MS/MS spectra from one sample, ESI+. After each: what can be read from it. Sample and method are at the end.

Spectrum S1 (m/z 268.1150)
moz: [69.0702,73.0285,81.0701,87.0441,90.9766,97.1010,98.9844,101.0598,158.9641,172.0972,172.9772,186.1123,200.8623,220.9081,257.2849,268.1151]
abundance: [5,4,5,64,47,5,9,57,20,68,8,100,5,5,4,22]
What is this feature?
Candidate ion formulas, none certain: C11H19NNaO5+ 0.11. Eluted at 493 s.

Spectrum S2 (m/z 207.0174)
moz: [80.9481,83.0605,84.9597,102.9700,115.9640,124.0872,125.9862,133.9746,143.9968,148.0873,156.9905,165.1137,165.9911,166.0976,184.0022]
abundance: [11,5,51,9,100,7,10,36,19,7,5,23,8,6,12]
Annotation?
Likely inorganic or metal-containing ion. Confidence 0.80. Eluted at 493 s.

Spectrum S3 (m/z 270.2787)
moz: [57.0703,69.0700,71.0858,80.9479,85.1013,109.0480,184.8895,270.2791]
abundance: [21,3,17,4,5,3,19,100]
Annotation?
Tentative composition C17H36NO+. Confidence 0.88. Eluted at 489 s.
Assigned peaks: m/z 57.0703 C4H9+ | m/z 69.0700 C5H9+ | m/z 71.0858 C5H11+ | m/z 85.1013 C6H13+ | m/z 270.2791 C17H36NO+ precursor

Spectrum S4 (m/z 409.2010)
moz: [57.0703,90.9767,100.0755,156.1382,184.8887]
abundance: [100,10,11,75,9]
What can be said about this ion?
[M+H]+ of C18H36N2O2S3; best candidate, uncertain: S-(dibutylcarbamoyldisulfanyl) N,N-dibutylcarbamothioate, CCCCN(CCCC)C(=O)SSSC(=O)N(CCCC)CCCC. Confidence 0.65. Eluted at 482 s.
Chance of each structure for C18H36N2O2S3 [M+H]+: 0.65 S-(dibutylcarbamoyldisulfanyl) N,N-dibutylcarbamothioate, CCCCN(CCCC)C(=O)SSSC(=O)N(CCCC)CCCC | 0.35 none of these
Assigned peaks: m/z 57.0703 C4H9+ | m/z 100.0755 C5H10NO+ | m/z 156.1382 C9H18NO+

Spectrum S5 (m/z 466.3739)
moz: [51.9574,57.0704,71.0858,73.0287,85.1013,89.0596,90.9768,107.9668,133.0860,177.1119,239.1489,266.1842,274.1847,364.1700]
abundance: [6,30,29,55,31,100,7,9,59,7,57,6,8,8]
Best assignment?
C24H52NO7+; most likely C24H48O7 as [M+NH4]+. No structure assigned. Likely class: Carboxylic acids and derivatives. Confidence 0.89. Eluted at 476 s.
Chance of each structure for C24H48O7 [M+NH4]+: 0.07 CCCCCCCCCCCCCC(=O)OCCOCCOCCOCCOCCO | 0.07 CCCCCCCCCCCCCOCCOCCOCCOCCOCCOC=O (in silico) | 0.04 CCCCCCCCCCCCOCCOCCOCCOCCOCCOC(C)=O | 0.82 none of these
Assigned peaks: m/z 57.0704 C4H9+ | m/z 71.0858 C5H11+ | m/z 73.0287 C3H5O2+ | m/z 85.1013 C6H13+ | m/z 239.1489 C10H23O6+

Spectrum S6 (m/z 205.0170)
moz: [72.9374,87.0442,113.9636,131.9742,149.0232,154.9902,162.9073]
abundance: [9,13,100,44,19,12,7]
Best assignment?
Likely inorganic or metal-containing ion. Confidence 0.80. Eluted at 483 s.

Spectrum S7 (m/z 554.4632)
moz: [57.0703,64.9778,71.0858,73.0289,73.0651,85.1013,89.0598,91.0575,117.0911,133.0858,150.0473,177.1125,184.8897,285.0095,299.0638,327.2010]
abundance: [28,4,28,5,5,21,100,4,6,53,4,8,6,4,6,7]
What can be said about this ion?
Tentatively CCCCCCCCCCCCCCCOCCOCCOCCOCCOCCOCCOCCO or a related isomer (C29H60O8, [M+NH4]+). Likely class: Organooxygen compounds. Confidence 0.63. Eluted at 486 s.
Chance of each structure for C29H60O8 [M+NH4]+: 0.63 CCCCCCCCCCCCCCCOCCOCCOCCOCCOCCOCCOCCO | 0.37 none of these
Assigned peaks: m/z 57.0703 C4H9+ | m/z 71.0858 C5H11+ | m/z 73.0289 C3H5O2+ | m/z 73.0651 C4H9O+ | m/z 85.1013 C6H13+ | m/z 117.0911 C6H13O2+ | m/z 327.2010 C14H31O8+

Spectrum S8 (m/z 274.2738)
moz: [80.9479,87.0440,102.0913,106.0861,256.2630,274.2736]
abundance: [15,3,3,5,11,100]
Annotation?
Ion formula C16H36NO2+; adduct and structure open. Confidence 0.99. Eluted at 477 s.
Chance of each structure: 0.30 Palmitic acid, CCCCCCCCCCCCCCCC(=O)O as [M+NH4]+ | 0.13 Lauryldiethanolamine, CCCCCCCCCCCCN(CCO)CCO as [M+H]+ | 0.57 none of these
Assigned peaks: m/z 87.0440 C4H7O2+ | m/z 102.0913 C5H12NO+ | m/z 106.0861 C4H12NO2+ | m/z 256.2630 C16H34NO+ (loss of H2O) | m/z 274.2736 C16H36NO2+ precursor

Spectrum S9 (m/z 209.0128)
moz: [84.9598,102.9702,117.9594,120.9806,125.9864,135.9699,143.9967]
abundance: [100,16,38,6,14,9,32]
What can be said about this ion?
Likely inorganic or metal-containing ion. Confidence 0.80. Eluted at 478 s.

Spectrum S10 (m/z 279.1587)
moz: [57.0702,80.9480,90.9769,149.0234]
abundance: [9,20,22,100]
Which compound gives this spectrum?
Tentatively Dibutyl phthalate, CCCCOC(=O)c1ccccc1C(=O)OCCCC or a related isomer (C16H22O4, [M+H]+). Likely class: Benzene and substituted derivatives. A better scan would help confirm this. Confidence 0.62. Eluted at 479 s.
Chance of each structure for C16H22O4 [M+H]+: 0.62 Dibutyl phthalate, CCCCOC(=O)c1ccccc1C(=O)OCCCC | 0.06 Diisobutyl phthalate, CC(C)COC(=O)c1ccccc1C(=O)OCC(C)C | 0.32 none of these
Assigned peaks: m/z 57.0702 C4H9+ | m/z 149.0234 C8H5O3+

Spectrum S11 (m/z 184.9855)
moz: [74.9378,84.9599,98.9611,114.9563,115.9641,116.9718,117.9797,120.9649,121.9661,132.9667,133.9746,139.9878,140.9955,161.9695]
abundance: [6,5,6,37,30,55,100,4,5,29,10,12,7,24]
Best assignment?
Likely inorganic or metal-containing ion. Confidence 0.80. Eluted at 485 s.

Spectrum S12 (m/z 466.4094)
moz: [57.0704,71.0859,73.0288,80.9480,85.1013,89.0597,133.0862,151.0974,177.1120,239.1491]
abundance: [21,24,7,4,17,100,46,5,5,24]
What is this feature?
Tentatively CCCCCCCCCCCCCCCOCCOCCOCCOCCOCCO or a related isomer (C25H52O6, [M+NH4]+). Likely class: Organooxygen compounds. Confidence 0.57. Eluted at 488 s.
Chance of each structure for C25H52O6 [M+NH4]+: 0.57 CCCCCCCCCCCCCCCOCCOCCOCCOCCOCCO | 0.43 none of these
Assigned peaks: m/z 57.0704 C4H9+ | m/z 71.0859 C5H11+ | m/z 73.0288 C3H5O2+ | m/z 85.1013 C6H13+ | m/z 151.0974 C6H15O4+ | m/z 239.1491 C10H23O6+

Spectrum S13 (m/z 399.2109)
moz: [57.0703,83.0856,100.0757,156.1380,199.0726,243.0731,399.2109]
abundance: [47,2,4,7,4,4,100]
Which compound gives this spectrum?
No annotation. Eluted at 480 s.

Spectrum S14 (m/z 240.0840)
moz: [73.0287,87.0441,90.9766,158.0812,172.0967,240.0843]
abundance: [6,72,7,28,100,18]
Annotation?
C9H15NNaO5+; most likely C9H15NO5 as [M+Na]+. No structure assigned. Another ion of the same compound would help confirm this. Confidence 0.77. Eluted at 488 s.
Assigned peaks: m/z 73.0287 C3H5O2+ | m/z 87.0441 C4H7O2+ | m/z 158.0812 C7H12NO3+ (loss of C2H3NaO2) | m/z 172.0967 C8H14NO3+ (loss of CHNaO2) | m/z 240.0843 C9H15NNaO5+ precursor

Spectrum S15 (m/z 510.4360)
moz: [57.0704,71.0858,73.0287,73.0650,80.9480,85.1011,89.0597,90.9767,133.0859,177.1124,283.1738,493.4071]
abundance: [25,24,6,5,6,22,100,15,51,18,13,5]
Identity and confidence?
Tentatively CCCCCCCCCCCCCCCOCCOCCOCCOCCOCCOCCO or a related isomer (C27H56O7, [M+NH4]+). Likely class: Organooxygen compounds. Confidence 0.64. Eluted at 487 s.
Chance of each structure for C27H56O7 [M+NH4]+: 0.64 CCCCCCCCCCCCCCCOCCOCCOCCOCCOCCOCCO | 0.36 none of these
Assigned peaks: m/z 57.0704 C4H9+ | m/z 71.0858 C5H11+ | m/z 73.0287 C3H5O2+ | m/z 73.0650 C4H9O+ | m/z 85.1011 C6H13+

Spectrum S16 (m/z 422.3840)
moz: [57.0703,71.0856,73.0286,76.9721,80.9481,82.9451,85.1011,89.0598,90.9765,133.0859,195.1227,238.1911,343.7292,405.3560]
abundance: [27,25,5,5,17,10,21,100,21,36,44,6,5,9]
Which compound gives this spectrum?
Tentatively 2-[2-[2-(2-pentadecoxyethoxy)ethoxy]ethoxy]ethanol, CCCCCCCCCCCCCCCOCCOCCOCCOCCO or a related isomer (C23H48O5, [M+NH4]+). Likely class: Organooxygen compounds. Confidence 0.69. Eluted at 491 s.
Chance of each structure for C23H48O5 [M+NH4]+: 0.69 2-[2-[2-(2-pentadecoxyethoxy)ethoxy]ethoxy]ethanol, CCCCCCCCCCCCCCCOCCOCCOCCOCCO | 0.31 none of these
Assigned peaks: m/z 57.0703 C4H9+ | m/z 71.0856 C5H11+ | m/z 73.0286 C3H5O2+ | m/z 85.1011 C6H13+ | m/z 195.1227 C8H19O5+ | m/z 405.3560 C23H49O5+ (loss of NH3)

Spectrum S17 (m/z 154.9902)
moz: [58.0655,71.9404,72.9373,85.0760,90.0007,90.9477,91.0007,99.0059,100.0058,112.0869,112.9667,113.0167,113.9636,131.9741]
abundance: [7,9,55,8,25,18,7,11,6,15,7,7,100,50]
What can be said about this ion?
Likely iron adduct ion: FeC4H7N2O+. Confidence 0.93. Eluted at 482 s.

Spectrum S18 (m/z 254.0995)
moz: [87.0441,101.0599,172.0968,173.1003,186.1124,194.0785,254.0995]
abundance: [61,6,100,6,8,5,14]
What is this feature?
[M+Na]+ of C10H17NO5; best candidate, uncertain: 2-[acetyl(2-acetyloxyethyl)amino]ethyl acetate, CC(=O)OCCN(CCOC(C)=O)C(C)=O. Likely class: Carboxylic acids and derivatives. Confidence 0.65. Eluted at 487 s.
Chance of each structure for C10H17NO5 [M+Na]+: 0.65 2-[acetyl(2-acetyloxyethyl)amino]ethyl acetate, CC(=O)OCCN(CCOC(C)=O)C(C)=O | 0.35 none of these
Assigned peaks: m/z 87.0441 C4H7O2+ | m/z 101.0599 C5H9O2+ | m/z 172.0968 C8H14NO3+ (loss of C2H3NaO2) | m/z 186.1124 C9H16NO3+ (loss of CHNaO2) | m/z 194.0785 C8H13NNaO3+ (loss of C2H4O2) | m/z 254.0995 C10H17NNaO5+ precursor

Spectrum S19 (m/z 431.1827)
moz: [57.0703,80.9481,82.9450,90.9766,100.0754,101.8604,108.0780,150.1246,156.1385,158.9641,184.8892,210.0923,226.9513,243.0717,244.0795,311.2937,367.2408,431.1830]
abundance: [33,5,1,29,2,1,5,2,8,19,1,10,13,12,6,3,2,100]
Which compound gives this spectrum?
[M+Na]+ of C18H36N2O2S3; best candidate, uncertain: S-(dibutylcarbamoyldisulfanyl) N,N-dibutylcarbamothioate, CCCCN(CCCC)C(=O)SSSC(=O)N(CCCC)CCCC. Another ion of the same compound would help confirm this. Confidence 0.60. Eluted at 481 s.
Assigned peaks: m/z 57.0703 C4H9+ | m/z 100.0754 C5H10NO+ | m/z 108.0780 C5H11NNa+ | m/z 150.1246 C8H17NNa+ | m/z 156.1385 C9H18NO+ | m/z 244.0795 C9H19NNaOS2+ | m/z 367.2408 C18H36N2NaO2S+ (loss of S2) | m/z 431.1830 C18H36N2NaO2S3+ precursor

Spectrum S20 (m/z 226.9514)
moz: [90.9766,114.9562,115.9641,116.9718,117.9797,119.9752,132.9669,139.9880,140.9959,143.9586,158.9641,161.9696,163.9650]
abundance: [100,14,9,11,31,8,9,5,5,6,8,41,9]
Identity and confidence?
Likely inorganic or metal-containing ion. Confidence 0.80. Eluted at 479 s.

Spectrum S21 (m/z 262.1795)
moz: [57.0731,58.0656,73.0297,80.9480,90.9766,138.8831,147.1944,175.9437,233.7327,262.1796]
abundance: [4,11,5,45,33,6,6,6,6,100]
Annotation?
Ion formula C16H24NO2+; adduct and structure open. A better scan would help confirm this. Eluted at 493 s.

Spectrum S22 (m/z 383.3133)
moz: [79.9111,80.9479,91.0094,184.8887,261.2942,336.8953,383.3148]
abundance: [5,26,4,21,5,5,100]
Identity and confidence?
Tentative composition C21H44NaO4+. Another ion of the same compound would help confirm this. Eluted at 492 s.

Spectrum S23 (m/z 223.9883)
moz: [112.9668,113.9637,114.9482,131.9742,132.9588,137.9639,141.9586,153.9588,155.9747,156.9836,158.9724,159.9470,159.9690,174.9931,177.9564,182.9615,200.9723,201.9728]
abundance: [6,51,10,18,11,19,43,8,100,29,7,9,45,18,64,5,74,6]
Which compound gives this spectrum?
Likely inorganic or metal-containing ion. Confidence 0.80. Eluted at 487 s.

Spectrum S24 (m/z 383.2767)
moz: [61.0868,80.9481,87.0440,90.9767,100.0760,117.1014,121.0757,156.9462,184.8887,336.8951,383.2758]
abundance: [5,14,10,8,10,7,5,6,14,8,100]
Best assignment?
Ion formula C20H40NaO5+; adduct and structure open. Another ion of the same compound would help confirm this. Eluted at 484 s.

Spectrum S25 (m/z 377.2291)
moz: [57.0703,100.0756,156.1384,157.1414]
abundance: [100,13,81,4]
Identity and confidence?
Unknown. Eluted at 479 s.

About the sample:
Instrument: Q Exactive
Study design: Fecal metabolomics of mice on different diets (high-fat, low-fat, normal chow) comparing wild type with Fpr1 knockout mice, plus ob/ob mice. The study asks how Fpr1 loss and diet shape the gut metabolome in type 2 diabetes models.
Run type: blank
Data set: SEED - Fpr1
